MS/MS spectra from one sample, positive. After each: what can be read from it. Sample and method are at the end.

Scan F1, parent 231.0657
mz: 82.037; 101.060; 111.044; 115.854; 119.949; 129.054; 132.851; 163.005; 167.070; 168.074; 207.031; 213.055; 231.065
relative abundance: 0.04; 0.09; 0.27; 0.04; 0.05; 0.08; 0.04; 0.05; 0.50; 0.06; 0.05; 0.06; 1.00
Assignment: Best ion formula, uncertain: C13H11O4+. This scan alone may not settle the call. RT 425 s.

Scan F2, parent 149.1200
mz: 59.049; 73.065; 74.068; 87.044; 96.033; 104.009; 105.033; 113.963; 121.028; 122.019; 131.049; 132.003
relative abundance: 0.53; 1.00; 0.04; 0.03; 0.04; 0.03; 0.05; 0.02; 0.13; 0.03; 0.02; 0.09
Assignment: Formula: undetermined. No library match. RT 420 s.

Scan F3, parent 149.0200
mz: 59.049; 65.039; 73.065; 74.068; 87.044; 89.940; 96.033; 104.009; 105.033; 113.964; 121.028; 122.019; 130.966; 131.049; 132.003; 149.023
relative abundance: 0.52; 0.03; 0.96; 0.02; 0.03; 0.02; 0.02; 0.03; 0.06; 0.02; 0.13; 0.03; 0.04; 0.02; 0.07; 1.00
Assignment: Formula: undetermined. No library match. RT 419 s.

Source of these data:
Listed for the study as a whole: Bacteria, Fungi
Acquired on: Q Exactive Plus
Study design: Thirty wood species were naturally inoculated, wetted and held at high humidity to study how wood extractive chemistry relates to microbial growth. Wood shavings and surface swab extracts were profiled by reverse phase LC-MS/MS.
Material: wood shavings extract
Method: reverse phase LC-MS/MS, Q Exactive Plus
Extract: 50% methanol soak
Dataset: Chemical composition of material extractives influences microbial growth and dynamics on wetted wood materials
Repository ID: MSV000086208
